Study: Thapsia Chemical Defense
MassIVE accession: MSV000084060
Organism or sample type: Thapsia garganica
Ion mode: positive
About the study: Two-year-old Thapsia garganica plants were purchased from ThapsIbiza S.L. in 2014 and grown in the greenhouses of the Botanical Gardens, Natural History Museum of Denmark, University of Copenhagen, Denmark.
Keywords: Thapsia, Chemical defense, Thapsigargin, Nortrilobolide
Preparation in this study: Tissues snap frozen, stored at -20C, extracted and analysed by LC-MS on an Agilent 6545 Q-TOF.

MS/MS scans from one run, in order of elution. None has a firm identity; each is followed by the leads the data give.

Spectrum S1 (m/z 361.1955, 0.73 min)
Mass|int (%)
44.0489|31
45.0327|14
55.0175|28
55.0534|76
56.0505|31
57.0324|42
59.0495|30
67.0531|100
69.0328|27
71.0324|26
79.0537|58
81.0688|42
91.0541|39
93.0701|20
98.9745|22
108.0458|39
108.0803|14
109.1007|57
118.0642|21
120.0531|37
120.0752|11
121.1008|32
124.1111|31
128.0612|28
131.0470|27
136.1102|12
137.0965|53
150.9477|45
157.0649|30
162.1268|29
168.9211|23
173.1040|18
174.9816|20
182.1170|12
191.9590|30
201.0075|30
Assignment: By mass alone: 162.1268 C11H16N+, 124.1111 C8H14N+, 121.1008 C9H13+, 118.0642 C8H8N+, 109.1007 C8H13+, 108.0803 C7H10N+, 93.0701 C7H9+, 91.0541 C7H7+, 81.0688 C6H9+, 79.0537 C6H7+, 67.0531 C5H7+, 59.0495 C3H7O+, 57.0324 C3H5O+, 55.0534 C4H7+, 55.0175 C3H3O+, 45.0327 C2H5O+, 44.0489 C2H6N+. No confident formula. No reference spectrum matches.

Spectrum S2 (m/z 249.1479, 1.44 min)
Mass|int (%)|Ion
43.0170|18|C2H3O+
69.0696|26|C5H9+
81.0689|15|C6H9+
83.0478|28|C5H7O+
91.0536|11|C7H7+
95.0850|14|C7H11+
98.9754|100|
100.9773|8|
107.0845|25|C8H11+
110.0703|26|
112.9917|10|
115.0733|24|
123.0795|27|C8H11O+
126.9460|25|
128.0612|30|C10H8+•
131.0865|25|
133.1006|20|C10H13+
135.1153|11|C10H15+
141.0401|22|
143.0839|21|C11H11+
145.1050|25|
147.0816|7|
147.1145|10|
149.0964|24|C10H13O+
157.1018|12|
159.0435|9|
159.1185|39|
161.1325|13|C12H17+
173.0952|38|C12H13O+
175.1479|55|C13H19+
184.1918|9|
185.1306|12|C14H17+
189.0905|10|C12H13O2+
203.1451|25|
231.1373|20|C15H19O2+
245.0834|12|
Assignment: Likely formula C15H20O3 ([M+H]+, ion C15H21O3+). Class: Prenol lipids.
Ranked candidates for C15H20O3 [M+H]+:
parthenolide, C=C1C(=O)OC2C1CCC(C)=CCCC1(C)OC21: 0.26
CC1=C2CCC(C)C3CCC(=O)C3(C)C2OC1=O: 0.05
not listed: 0.69

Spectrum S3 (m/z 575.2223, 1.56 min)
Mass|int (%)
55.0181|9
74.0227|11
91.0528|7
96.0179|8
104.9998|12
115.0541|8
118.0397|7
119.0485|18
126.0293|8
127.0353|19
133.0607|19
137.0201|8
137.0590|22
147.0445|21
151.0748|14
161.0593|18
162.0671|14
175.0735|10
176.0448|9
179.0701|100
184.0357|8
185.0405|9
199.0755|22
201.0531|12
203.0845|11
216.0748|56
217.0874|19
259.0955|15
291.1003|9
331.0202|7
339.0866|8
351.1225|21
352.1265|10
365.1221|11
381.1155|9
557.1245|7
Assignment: By mass alone: 115.0541 C9H7+, 96.0179 C3H2N3O+, 74.0227 C2H4NO2+, 55.0181 C3H3O+. No confident formula. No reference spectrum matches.

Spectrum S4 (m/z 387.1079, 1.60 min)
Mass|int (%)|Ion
65.0363|9|
77.0377|34|C6H5+
91.0541|100|C7H7+
95.0487|66|C6H7O+
103.0543|37|C8H7+
107.0487|13|C7H7O+
115.0528|9|C9H7+
117.0323|9|C8H5O+
119.0481|26|C8H7O+
120.0494|9|
121.0641|49|C8H9O+
122.0347|9|
123.0441|23|C7H7O2+
131.0489|17|C9H7O+
133.0285|21|C8H5O2+
133.0649|9|C9H9O+
135.0446|22|
137.0590|17|C8H9O2+
145.0276|16|C9H5O2+
149.0200|8|
150.0658|26|
153.0681|9|
173.0594|11|C11H9O2+
186.0275|9|
191.0497|10|
204.0409|12|C11H8O4+•
234.0664|8|
237.0531|20|C15H9O3+
265.0479|11|C16H9O4+
267.0667|17|
280.0742|18|
283.0598|77|C16H11O5+
284.0635|10|
307.0601|14|C18H11O5+
311.0554|60|C17H11O6+
326.0775|65|C18H14O6+•
Assignment: Best ion formula, uncertain: C20H19O8+.
Ranked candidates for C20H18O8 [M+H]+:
COc1cc(C=C(Oc2ccc(C=CC(=O)O)cc2OC)C(=O)O)ccc1O: 0.14
2,3-dihydroxy-2,3-bis(4-methylbenzoyl)butanedioic acid, Cc1ccc(C(=O)C(O)(C(=O)O)C(O)(C(=O)O)C(=O)c2ccc(C)cc2)cc1: 0.10
not listed: 0.76

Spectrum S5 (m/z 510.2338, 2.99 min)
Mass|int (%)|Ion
69.0332|21|C4H5O+
83.0498|3|
113.0582|2|
157.0854|79|C8H13O3+
185.0805|72|C9H13O4+
186.0827|2|
209.0809|8|C11H13O4+
261.1114|7|C15H17O4+
279.1217|22|C15H19O5+
289.1098|3|
307.1193|4|
331.2827|8|
375.1445|11|C23H21NO4+•
393.1540|100|C20H25O8+
393.2514|3|
394.1584|6|
Assignment: Likely formula C25H32O10 ([M+NH4]+, ion C25H36NO10+). Another ion of the same compound would help confirm this.

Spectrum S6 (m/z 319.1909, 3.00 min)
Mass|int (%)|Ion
41.0380|37|C3H5+
43.0539|43|C3H7+
55.0170|8|C3H3O+
55.0521|9|
56.9627|6|
57.0691|44|C4H9+
65.0386|11|C5H5+
67.0536|29|C5H7+
69.0334|6|C4H5O+
69.0693|12|C5H9+
70.0647|8|
77.0392|16|C6H5+
79.0536|49|C6H7+
81.0297|7|
81.0689|59|C6H9+
85.0645|13|C5H9O+
91.0534|8|C7H7+
93.0336|9|C6H5O+
93.0703|17|C7H9+
95.0488|18|C6H7O+
95.0848|100|C7H11+
105.0694|12|C8H9+
109.1006|10|C8H13+
111.0426|15|C6H7O2+
128.0580|10|
131.0489|13|C9H7O+
138.0315|11|C7H6O3+•
139.0373|12|
144.0920|15|C11H12+•
146.9339|10|
147.0786|12|
151.0368|16|
157.1006|23|C12H13+
170.1086|6|
187.0750|16|C12H11O2+
194.0219|23|
Assignment: Best ion formula, uncertain: C19H27O4+.

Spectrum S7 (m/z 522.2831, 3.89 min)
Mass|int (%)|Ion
60.0431|6|
67.0555|3|
71.0855|3|
79.0558|4|
81.0686|6|C6H9+
88.0388|38|C3H6NO2+
95.0850|5|C7H11+
98.9842|3|
106.0489|25|C3H8NO3+
111.1155|3|
121.1000|3|
147.1154|2|
155.0096|22|C3H8O5P+
167.1410|2|
169.1595|2|
173.0205|11|C3H10O6P+
177.1617|3|
221.1529|3|
245.2261|16|C18H29+
248.9879|4|
260.0483|6|
263.2361|36|C18H31O+
264.2388|8|
281.0502|3|
293.1183|2|
335.1624|4|
337.2732|100|C21H37O3+
337.3423|3|
337.3680|3|
337.3891|3|
338.2776|9|
350.2709|13|
417.2378|5|C21H38O6P+
481.2892|3|
504.2718|2|
Assignment: A weak lead: LPS 18:2, C24H44NO9P, [M+H]+.

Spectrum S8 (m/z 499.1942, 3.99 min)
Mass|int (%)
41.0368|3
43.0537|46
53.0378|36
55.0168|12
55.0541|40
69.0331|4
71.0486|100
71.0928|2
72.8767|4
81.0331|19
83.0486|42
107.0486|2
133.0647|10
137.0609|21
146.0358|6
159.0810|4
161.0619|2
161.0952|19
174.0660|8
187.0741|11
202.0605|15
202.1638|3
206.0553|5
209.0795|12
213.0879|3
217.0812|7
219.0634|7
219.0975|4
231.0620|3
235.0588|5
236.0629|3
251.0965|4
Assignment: By mass alone: 55.0541 C4H7+, 55.0168 C3H3O+, 53.0378 C4H5+, 43.0537 C3H7+. No confident formula. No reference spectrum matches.

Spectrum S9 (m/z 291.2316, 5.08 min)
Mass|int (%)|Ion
41.0380|36|C3H5+
53.0380|10|C4H5+
55.0538|73|C4H7+
57.0688|11|C4H9+
67.0555|18|
67.0762|4|
69.0693|41|C5H9+
69.0854|6|
77.0378|34|C6H5+
79.0542|92|C6H7+
79.1002|3|
81.0711|25|
83.0840|7|
85.0645|9|C5H9O+
91.0546|100|C7H7+
93.0697|60|C7H9+
94.0711|4|
95.0860|8|C7H11+
95.1132|3|
105.0707|26|
107.0845|8|C8H11+
107.0952|3|
117.0694|5|C9H9+
119.0854|19|C9H11+
149.0944|4|
159.1178|8|
163.0052|11|
222.1522|3|
Assignment: Likely formula C19H30O2 ([M+H]+, ion C19H31O2+).

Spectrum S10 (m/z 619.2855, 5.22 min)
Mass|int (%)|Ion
55.0524|1|
83.0485|3|C5H7O+
127.1120|1|C8H15O+
149.1319|2|C11H17+
195.0012|3|C3H9NaO6P+
203.0521|6|C6H12NaO6+
242.2817|1|
265.0080|5|
273.2180|2|C17H30NaO+
283.0188|9|
283.7504|1|
325.1014|1|
337.2712|4|
377.2664|5|
377.4280|1|
399.0651|1|
439.2230|17|
439.2814|1|
440.1059|1|
440.2346|1|
457.2343|1|
475.2239|1|
503.3697|1|
521.4142|1|
601.2769|1|
614.6027|1|
615.9589|1|
616.0162|1|
619.2853|100|C27H49NaO12P+ (precursor)
Assignment: Composition C27H49NaO12P+; not identified further.

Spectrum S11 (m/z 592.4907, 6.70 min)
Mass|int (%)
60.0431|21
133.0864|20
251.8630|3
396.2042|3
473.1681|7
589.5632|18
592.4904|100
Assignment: Composition C34H67NNaO5+; not identified further. Another ion of the same compound would help confirm this.
